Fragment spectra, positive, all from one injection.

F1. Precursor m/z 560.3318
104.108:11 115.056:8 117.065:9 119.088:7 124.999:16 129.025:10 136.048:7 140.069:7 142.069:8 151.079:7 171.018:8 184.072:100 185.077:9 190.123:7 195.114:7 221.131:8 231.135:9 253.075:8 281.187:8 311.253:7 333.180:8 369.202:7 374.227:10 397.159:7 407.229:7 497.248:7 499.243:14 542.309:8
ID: Best ion formula, uncertain: C28H51NO8P+. A better scan would help confirm this. Elutes at 335 s.
Assigned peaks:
- 190.123 C12H16NO+
- 195.114 C8H20O3P+
- 221.131 C10H22O3P+
- 281.187 C13H30O4P+
- 369.202 C16H34O7P+ (C12H17NO lost)

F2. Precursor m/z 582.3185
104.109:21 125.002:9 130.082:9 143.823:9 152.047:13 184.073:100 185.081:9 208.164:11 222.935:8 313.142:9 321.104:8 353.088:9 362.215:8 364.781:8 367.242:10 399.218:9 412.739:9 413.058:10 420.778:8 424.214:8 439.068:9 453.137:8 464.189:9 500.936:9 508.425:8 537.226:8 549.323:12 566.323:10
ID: Tentatively the lipid PC 22:5;O (C30H50NO9P, [M+H-H2O]+). Elutes at 341 s.
Assigned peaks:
- 152.047 C4H11NO3P+
- 185.081 C9H13O4+
- 367.242 C28H31+
- 399.218 C24H31O5+ (C6H18NO3P lost)

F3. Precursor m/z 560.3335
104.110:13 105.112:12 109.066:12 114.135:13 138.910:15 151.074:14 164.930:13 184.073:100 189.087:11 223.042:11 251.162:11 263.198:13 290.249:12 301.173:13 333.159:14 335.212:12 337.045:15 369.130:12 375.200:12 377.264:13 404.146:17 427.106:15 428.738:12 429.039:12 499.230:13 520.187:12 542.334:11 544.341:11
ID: Best ion formula, uncertain: C28H51NO8P+. Elutes at 366 s.

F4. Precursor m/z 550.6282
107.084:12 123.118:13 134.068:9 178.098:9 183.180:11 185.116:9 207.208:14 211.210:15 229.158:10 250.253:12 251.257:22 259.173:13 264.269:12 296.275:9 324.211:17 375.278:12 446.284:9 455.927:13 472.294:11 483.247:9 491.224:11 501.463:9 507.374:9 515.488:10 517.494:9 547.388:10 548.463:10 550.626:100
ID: Best ion formula, uncertain: C38H80N+. Some main peaks are unassigned, so the spectrum may be mixed. Elutes at 615 s.

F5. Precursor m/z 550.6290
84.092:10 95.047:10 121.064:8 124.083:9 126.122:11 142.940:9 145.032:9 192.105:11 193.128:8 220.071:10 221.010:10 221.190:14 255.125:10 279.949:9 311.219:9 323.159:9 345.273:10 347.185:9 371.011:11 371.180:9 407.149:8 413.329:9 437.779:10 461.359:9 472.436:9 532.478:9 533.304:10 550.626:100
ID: Best ion formula, uncertain: C38H80N+. A better scan would help confirm this. Elutes at 658 s.

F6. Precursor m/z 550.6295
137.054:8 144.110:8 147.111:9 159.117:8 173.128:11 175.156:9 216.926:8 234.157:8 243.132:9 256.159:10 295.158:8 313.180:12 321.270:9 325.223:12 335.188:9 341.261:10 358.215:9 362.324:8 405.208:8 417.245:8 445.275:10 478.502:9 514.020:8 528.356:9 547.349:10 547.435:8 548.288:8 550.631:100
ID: Best ion formula, uncertain: C38H80N+. A better scan would help confirm this. Elutes at 690 s.

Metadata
Organism or sample type: Mus musculus
MS platform: maXis
Study design: Metabolomes of organs from germ-free and specific pathogen free female mice were profiled to see how the microbiota shapes the chemistry of many body sites. Tissues were extracted with ethanol-water or methanol-water, with blanks and pooled mixes included.
Sample metadata: sex: female; extract: ethanol-water (9:1); genotype: specific pathogen free; health: healthy; method: extraction ethanol-water (9:1); C18 positive ESI
Study: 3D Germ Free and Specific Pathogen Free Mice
